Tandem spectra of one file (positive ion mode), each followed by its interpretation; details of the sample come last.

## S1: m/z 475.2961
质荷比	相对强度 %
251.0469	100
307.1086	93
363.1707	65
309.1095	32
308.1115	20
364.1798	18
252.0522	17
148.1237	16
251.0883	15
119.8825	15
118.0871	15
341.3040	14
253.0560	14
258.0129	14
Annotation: Best ion formula, uncertain: C28H44O4P+. Estimated probability 0.88. Elutes at 8.6 min.
Fragment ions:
- m/z 148.1237 C11H16+•
- m/z 251.0469 C12H12O4P+
- m/z 307.1086 C16H20O4P+
- m/z 363.1707 C20H28O4P+
- m/z 364.1798 C20H29O4P+•
Structure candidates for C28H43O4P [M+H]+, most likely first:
- CC(C)(C)CC(C)(C)c1ccc(OP(=O)(O)Oc2ccc(C(C)(C)CC(C)(C)C)cc2)cc1: 20%
- bis(4-tert-butylphenyl) 2-ethylhexyl phosphate, CCCCC(CC)COP(=O)(Oc1ccc(C(C)(C)C)cc1)Oc1ccc(C(C)(C)C)cc1: 13%
- bis(2,4-ditert-butylphenyl) hydrogen phosphate, CC(C)(C)c1ccc(OP(=O)(O)Oc2ccc(C(C)(C)C)cc2C(C)(C)C)c(C(C)(C)C)c1: 7%
- bis(4-octylphenyl) hydrogen phosphate, CCCCCCCCc1ccc(OP(=O)(O)Oc2ccc(CCCCCCCC)cc2)cc1: 4%
- not listed: 56%

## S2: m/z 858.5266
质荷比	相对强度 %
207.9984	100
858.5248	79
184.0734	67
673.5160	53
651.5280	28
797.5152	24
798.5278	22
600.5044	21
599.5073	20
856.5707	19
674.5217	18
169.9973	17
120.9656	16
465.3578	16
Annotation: Tentatively the lipid PS 40:6 (C46H78NO10P, [M+Na]+). A better scan would help confirm this. Estimated probability 0.68. Elutes at 8.7 min.
Fragment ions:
- m/z 169.9973 C4H6NNaO3P+
- m/z 207.9984 C3H8NNaO6P+
- m/z 858.5248 precursor

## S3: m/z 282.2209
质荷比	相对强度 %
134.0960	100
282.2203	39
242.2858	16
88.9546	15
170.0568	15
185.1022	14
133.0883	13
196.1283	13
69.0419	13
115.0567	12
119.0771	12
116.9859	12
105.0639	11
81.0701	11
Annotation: Best ion formula, uncertain: C20H28N+. Elutes at 8.9 min.

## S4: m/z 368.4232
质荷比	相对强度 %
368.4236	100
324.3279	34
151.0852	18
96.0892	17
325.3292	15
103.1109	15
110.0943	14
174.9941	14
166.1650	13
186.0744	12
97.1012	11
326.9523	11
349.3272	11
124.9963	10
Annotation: Best ion formula, uncertain: C25H54N+. A better scan would help confirm this. Some main peaks are unassigned, so the spectrum may be mixed. Elutes at 9.0 min.

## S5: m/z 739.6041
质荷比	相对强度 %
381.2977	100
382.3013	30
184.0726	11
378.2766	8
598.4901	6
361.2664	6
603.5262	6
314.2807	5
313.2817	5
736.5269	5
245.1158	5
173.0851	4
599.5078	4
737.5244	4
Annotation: The ion is C42H84NaO8+. A better scan would help confirm this. Estimated probability 0.93. Elutes at 9.3 min.

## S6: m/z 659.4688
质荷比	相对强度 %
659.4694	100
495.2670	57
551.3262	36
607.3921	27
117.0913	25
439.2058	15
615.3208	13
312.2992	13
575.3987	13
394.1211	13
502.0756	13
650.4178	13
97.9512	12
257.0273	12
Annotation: Best ion formula, uncertain: C34H68NaO10+. Another ion of the same compound would help confirm this. Some main peaks are unassigned, so the spectrum may be mixed. Elutes at 9.6 min.

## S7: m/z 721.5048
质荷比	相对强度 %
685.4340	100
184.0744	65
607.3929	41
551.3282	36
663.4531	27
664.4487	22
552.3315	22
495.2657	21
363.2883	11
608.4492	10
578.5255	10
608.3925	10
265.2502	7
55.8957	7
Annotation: Best ion formula, uncertain: C44H70N2O4P+. Another ion of the same compound would help confirm this. Estimated probability 0.72. Elutes at 9.7 min.
Fragment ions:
- m/z 495.2657 C30H40O4P+
- m/z 551.3282 C34H48O4P+
- m/z 607.3929 C38H56O4P+
- m/z 663.4531 C42H64O4P+ (loss of C2H6N2)
- m/z 664.4487 C41H63NO4P+ (loss of C3H7N)

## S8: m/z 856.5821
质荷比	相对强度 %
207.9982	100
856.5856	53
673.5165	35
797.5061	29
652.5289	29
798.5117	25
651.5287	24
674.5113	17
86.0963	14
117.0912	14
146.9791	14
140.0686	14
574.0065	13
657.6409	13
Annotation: Tentatively the lipid PC O-40:7;O (C48H84NO8P, [M+Na]+). Estimated probability 0.57. Elutes at 9.8 min.
Fragment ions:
- m/z 86.0963 C5H12N+
- m/z 117.0912 C6H13O2+
- m/z 140.0686 C5H11NNaO2+
- m/z 207.9982 C3H8NNaO6P+
- m/z 797.5061 C45H75NaO8P+ (loss of C3H9N)
- m/z 856.5856 precursor

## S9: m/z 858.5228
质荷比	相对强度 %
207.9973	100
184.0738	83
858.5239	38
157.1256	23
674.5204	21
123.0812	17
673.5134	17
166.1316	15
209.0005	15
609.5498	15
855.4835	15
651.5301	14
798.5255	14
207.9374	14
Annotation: Tentatively the lipid PS 40:6 (C46H78NO10P, [M+Na]+). A better scan would help confirm this. Estimated probability 0.52. Elutes at 9.8 min.
Fragment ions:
- m/z 123.0812 C8H11O+
- m/z 207.9973 C3H8NNaO6P+
- m/z 858.5239 precursor

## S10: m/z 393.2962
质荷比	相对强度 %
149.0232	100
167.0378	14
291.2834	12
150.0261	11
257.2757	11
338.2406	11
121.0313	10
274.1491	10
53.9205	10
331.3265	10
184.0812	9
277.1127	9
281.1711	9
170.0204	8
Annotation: The ion is C22H42NaO4+. A better scan would help confirm this. Elutes at 9.9 min.

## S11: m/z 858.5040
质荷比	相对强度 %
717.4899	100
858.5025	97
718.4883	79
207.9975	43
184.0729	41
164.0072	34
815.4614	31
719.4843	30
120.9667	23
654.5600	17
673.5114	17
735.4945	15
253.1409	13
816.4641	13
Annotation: Best ion formula, uncertain: C49H74NNaO8P+. Estimated probability 0.57. Elutes at 10.1 min.
Fragment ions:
- m/z 164.0072 C6H5NaO4+•
- m/z 207.9975 C3H8NNaO6P+
- m/z 253.1409 C12H22NaO4+
- m/z 815.4614 C47H69NaO8P+ (loss of C2H5N)
- m/z 858.5025 precursor

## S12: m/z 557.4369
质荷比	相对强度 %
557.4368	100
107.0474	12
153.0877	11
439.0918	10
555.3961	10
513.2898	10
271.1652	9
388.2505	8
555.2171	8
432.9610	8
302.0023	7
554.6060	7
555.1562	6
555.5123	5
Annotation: Best ion formula, uncertain: C30H62NaO7+. Another ion of the same compound would help confirm this. Elutes at 10.1 min.

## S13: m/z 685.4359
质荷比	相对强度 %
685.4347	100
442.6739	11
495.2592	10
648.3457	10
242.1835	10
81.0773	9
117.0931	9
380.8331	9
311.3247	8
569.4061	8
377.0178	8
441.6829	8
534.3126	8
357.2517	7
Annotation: Best ion formula, uncertain: C42H63NaO4P+. Another ion of the same compound would help confirm this. Elutes at 10.2 min.

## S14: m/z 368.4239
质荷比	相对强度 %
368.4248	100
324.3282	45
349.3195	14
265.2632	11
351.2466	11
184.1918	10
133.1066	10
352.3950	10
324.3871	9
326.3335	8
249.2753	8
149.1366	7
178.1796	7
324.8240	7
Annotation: Best ion formula, uncertain: C25H54N+. Some main peaks are unassigned, so the spectrum may be mixed. Elutes at 10.4 min.

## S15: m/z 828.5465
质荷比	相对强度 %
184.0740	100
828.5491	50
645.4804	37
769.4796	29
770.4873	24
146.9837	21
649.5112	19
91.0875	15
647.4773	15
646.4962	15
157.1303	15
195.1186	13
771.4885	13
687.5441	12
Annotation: Best ion formula, uncertain: C46H80NNaO8P+. Another ion of the same compound would help confirm this. Estimated probability 0.69. Elutes at 10.4 min.
Fragment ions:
- m/z 146.9837 C4H4O4P+
- m/z 769.4796 C43H71NaO8P+ (loss of C3H9N)
- m/z 770.4873 C43H72NaO8P+•
- m/z 828.5491 precursor

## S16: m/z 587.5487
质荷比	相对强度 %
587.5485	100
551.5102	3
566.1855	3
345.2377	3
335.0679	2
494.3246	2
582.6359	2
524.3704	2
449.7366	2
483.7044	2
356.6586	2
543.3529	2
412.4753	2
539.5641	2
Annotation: Best ion formula, uncertain: C36H72N2NaO2+. Another ion of the same compound would help confirm this. Elutes at 10.6 min.

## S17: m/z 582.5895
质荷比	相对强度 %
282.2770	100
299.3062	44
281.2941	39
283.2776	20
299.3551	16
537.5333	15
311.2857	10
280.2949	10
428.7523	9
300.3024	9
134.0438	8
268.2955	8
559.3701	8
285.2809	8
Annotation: Best ion formula, uncertain: C36H76N3O2+. Another ion of the same compound would help confirm this. Elutes at 10.7 min.

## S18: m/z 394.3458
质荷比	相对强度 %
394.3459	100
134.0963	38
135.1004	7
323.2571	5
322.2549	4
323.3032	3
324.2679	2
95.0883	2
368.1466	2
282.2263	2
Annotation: C28H44N+; most likely C28H43N as [M+H]+. No structure assigned. A better scan would help confirm this. Estimated probability 0.91. Elutes at 10.7 min.
Fragment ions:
- m/z 134.0963 C9H12N+
- m/z 322.2549 C23H32N+ (loss of C5H12)
- m/z 324.2679 C23H34N+ (loss of C5H10)
- m/z 394.3459 precursor
Structure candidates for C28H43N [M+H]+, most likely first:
- DODPA, CC(C)(C)CC(C)(C)c1ccc(Nc2ccc(C(C)(C)CC(C)(C)C)cc2)cc1: 30%
- CCC(C)CC(C)(C)c1ccc(Nc2ccc(C(C)(C)CC(C)(C)C)cc2)cc1: 3%
- not listed: 67%

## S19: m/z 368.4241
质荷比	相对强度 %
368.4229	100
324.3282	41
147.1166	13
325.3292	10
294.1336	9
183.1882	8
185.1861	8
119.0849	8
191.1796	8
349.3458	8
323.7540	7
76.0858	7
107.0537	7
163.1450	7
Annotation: Best ion formula, uncertain: C25H54N+. A better scan would help confirm this. Elutes at 10.9 min.

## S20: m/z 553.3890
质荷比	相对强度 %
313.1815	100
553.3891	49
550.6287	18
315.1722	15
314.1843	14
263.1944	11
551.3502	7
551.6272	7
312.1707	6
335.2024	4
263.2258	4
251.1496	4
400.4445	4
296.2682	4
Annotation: [M+Na]+ of C33H54O5; probably vitamin e succinate, Cc1c(C)c2c(c(C)c1OC(=O)CCC(=O)O)CCC(C)(CCCC(C)CCCC(C)CCCC(C)C)O2 or a near isomer. A better scan would help confirm this. Estimated probability 0.71. Elutes at 11.0 min.
Fragment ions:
- m/z 313.1815 C20H25O3+
- m/z 553.3891 precursor
Structure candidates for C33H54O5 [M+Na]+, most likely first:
- vitamin e succinate, Cc1c(C)c2c(c(C)c1OC(=O)CCC(=O)O)CCC(C)(CCCC(C)CCCC(C)CCCC(C)C)O2: 38%
- not listed: 62%

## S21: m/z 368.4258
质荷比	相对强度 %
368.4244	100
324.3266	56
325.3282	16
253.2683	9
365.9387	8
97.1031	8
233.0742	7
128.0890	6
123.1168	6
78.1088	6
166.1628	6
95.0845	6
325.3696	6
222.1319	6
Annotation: Best ion formula, uncertain: C25H54N+. A better scan would help confirm this. Elutes at 11.4 min.

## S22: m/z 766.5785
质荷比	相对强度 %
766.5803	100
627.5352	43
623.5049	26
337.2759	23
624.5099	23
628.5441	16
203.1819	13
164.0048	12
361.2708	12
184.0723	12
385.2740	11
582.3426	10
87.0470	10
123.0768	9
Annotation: Best ion formula, uncertain: C42H81NNaO9+. Another ion of the same compound would help confirm this. Estimated probability 0.69. Elutes at 11.8 min.
Fragment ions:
- m/z 361.2708 C21H38NaO3+
- m/z 385.2740 C25H37O3+
- m/z 628.5441 C41H72O4+•
- m/z 766.5803 precursor

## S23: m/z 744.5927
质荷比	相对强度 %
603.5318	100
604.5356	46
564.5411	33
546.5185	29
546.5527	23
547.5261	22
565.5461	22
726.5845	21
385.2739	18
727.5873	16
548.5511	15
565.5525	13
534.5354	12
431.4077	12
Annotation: C42H82NO9+; most likely C42H81NO9 as [M+H]+. No structure assigned. A better scan would help confirm this. Estimated probability 0.71. Elutes at 11.8 min.
Fragment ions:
- m/z 385.2739 C25H37O3+
- m/z 431.4077 C26H55O4+
- m/z 546.5185 C40H66+•
- m/z 547.5261 C40H67+
- m/z 565.5525 C37H73O3+
- m/z 603.5318 C39H71O4+
- m/z 726.5845 C42H80NO8+ (loss of H2O)

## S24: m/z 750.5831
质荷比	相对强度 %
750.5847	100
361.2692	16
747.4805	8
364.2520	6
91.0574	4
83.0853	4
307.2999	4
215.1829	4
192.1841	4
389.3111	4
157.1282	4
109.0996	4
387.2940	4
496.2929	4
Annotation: The ion is C42H81NNaO8+. Another ion of the same compound would help confirm this. Elutes at 12.1 min.

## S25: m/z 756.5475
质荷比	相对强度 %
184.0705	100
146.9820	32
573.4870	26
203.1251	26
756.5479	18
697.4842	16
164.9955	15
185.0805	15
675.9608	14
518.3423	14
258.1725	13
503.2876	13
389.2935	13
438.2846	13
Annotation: Best ion formula, uncertain: C40H80NNaO8P+. Estimated probability 0.66. Elutes at 12.2 min.
Fragment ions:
- m/z 146.9820 C2H5NaO4P+
- m/z 185.0805 C9H13O4+
- m/z 756.5479 precursor

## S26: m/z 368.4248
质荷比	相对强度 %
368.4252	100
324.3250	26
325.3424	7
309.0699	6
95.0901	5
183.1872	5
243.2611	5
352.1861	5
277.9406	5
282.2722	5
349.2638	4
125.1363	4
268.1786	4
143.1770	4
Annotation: Best ion formula, uncertain: C25H54N+. A better scan would help confirm this. Elutes at 12.6 min.

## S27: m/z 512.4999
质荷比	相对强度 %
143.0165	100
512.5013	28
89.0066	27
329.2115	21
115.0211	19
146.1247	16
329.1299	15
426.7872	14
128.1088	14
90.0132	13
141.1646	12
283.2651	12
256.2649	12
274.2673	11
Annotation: By mass alone: 141.1646 C10H21+. Elutes at 13.0 min.

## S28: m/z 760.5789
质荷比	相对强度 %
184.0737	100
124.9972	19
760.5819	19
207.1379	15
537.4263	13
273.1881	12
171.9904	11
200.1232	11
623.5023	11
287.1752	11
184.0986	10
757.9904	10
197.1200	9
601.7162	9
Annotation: Tentatively the lipid PC 34:1 (C42H82NO8P, [M+H]+). A better scan would help confirm this. Estimated probability 0.65. Elutes at 13.0 min.
Fragment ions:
- m/z 207.1379 C13H19O2+
- m/z 537.4263 C29H62O6P+
- m/z 760.5819 precursor

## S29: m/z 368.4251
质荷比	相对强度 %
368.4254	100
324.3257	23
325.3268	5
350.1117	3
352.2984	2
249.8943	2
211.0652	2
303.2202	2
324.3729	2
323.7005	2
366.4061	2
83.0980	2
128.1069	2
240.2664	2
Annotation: Best ion formula, uncertain: C25H54N+. A better scan would help confirm this. Elutes at 13.1 min.

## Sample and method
Sample origin: Mus musculus
MS platform: maXis
Preparation in this study: Tissue and swab extracts in ethanol-water (9:1) or methanol-water (1:1) with sulfa drug internal standards; reverse phase C18 LC-MS, ESI positive, maXis impact HD QTOF.
Extract: methanol-water (1:1)
Method: extraction methanol-water (1:1); C18 positive ESI
Health: healthy
Genotype: germ free
Sex: female
Dataset: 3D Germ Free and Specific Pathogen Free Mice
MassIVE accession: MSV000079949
